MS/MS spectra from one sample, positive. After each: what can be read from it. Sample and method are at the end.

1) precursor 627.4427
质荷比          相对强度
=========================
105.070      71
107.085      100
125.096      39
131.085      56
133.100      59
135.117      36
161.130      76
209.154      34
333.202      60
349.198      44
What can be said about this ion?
By mass alone: 135.117 C10H15+, 131.085 C10H11+, 105.070 C8H9+. tR 878 s.

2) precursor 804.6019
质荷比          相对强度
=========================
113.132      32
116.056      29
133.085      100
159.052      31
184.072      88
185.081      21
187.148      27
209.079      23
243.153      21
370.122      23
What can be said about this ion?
By mass alone: 113.132 C8H17+. tR 876 s.

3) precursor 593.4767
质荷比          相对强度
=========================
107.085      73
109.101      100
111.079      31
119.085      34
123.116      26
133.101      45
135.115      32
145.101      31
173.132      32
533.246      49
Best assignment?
By mass alone: 173.132 C13H17+, 145.101 C11H13+, 123.116 C9H15+, 119.085 C9H11+, 109.101 C8H13+. tR 883 s.

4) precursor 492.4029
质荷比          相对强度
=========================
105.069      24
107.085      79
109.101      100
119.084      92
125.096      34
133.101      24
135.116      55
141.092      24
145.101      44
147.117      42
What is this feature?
Tentative composition C30H54NO4+. (p = 0.54). tR 879 s.
Fragment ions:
105.069: C8H9+
107.085: C8H11+
109.101: C8H13+
119.084: C9H11+
125.096: C8H13O+
135.116: C10H15+
145.101: C11H13+
147.117: C11H15+

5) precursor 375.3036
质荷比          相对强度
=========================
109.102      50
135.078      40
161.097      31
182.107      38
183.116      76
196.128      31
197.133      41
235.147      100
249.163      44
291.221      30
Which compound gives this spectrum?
Ranked ion formulas (unconfirmed): C20H43N2O2S+, score 0.08. By mass alone: 109.102 C8H13+. tR 880 s.

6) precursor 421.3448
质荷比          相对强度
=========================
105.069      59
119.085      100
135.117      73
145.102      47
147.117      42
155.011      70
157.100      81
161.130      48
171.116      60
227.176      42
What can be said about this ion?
Tentative composition C30H45O+. Another ion of the same compound would help confirm this. (p = 0.73). tR 880 s.
Fragment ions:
105.069: C8H9+
119.085: C9H11+
135.117: C10H15+
145.102: C11H13+
147.117: C11H15+
157.100: C12H13+
171.116: C13H15+

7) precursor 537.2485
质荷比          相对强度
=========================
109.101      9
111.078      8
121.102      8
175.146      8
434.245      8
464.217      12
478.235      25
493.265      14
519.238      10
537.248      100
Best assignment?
Ranked ion formulas (unconfirmed): C25H38N4O7P+, score 0.11. Mass differences fit H2O to 519.238. By mass alone: 109.101 C8H13+. tR 876 s.

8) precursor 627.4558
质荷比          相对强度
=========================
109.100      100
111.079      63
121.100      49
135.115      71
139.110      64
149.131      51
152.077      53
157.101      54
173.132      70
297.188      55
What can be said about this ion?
By mass alone: 173.132 C13H17+, 157.101 C12H13+. tR 870 s.

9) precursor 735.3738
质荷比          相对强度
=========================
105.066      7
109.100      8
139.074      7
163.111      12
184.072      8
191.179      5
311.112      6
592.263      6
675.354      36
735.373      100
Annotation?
Ranked ion formulas (unconfirmed): C43H51N4O7+, score 0.12. Mass differences fit C2H4O2 to 675.354. tR 881 s.

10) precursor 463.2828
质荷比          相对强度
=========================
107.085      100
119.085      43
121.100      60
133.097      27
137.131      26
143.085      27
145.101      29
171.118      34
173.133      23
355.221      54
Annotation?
By mass alone: 145.101 C11H13+, 119.085 C9H11+. tR 876 s.

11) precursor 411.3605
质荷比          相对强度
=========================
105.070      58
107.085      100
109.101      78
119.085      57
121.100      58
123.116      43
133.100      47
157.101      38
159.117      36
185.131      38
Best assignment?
Tentative composition C29H47O+. (p = 0.57). tR 881 s.
Fragment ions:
105.070: C8H9+
107.085: C8H11+
109.101: C8H13+
119.085: C9H11+
123.116: C9H15+
157.101: C12H13+
159.117: C12H15+
185.131: C14H17+

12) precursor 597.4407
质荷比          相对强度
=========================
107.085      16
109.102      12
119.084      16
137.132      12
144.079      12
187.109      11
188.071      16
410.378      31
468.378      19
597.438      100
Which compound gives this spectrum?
By mass alone: 137.132 C10H17+, 109.102 C8H13+, 107.085 C8H11+. tR 875 s.

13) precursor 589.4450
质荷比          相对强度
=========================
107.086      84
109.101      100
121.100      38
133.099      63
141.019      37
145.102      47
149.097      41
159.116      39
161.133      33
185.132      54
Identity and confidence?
Tentative composition C36H61O6+. (p = 0.54). tR 876 s.
Fragment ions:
107.086: C8H11+
109.101: C8H13+
145.102: C11H13+
159.116: C12H15+
161.133: C12H17+
185.132: C14H17+

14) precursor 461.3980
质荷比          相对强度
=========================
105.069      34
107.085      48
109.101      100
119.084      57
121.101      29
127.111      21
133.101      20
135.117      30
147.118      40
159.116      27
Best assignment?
C30H53O3+; most likely C30H52O3 as [M+H]+. No structure assigned. (p = 0.83). tR 879 s.
Fragment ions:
105.069: C8H9+
107.085: C8H11+
109.101: C8H13+
119.084: C9H11+
127.111: C8H15O+
135.117: C10H15+
159.116: C12H15+

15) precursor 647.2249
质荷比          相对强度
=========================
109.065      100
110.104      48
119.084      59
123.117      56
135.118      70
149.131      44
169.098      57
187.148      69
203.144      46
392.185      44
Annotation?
By mass alone: 123.117 C9H15+, 109.065 C7H9O+. tR 874 s.

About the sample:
Sample origin: Oldenlandia diffusa
MS platform: 6545 Q-TOF LC/MS
Study design: Herbal medicine extract of Oldenlandia diffusa (BHSSC) was prepared with 50% ethanol and profiled by LC-Q-TOF in positive ion mode. Five replicate data-dependent acquisition runs are provided with no comparison groups.
Preparation in this study: 50% ethanol extract; LC-Q-TOF (Agilent 6545), positive ion mode, data-dependent acquisition.
Extract: 50% ethanol
Material: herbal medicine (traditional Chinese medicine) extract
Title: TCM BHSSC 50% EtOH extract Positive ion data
Tags: TCM, 50% EtOH extract
MassIVE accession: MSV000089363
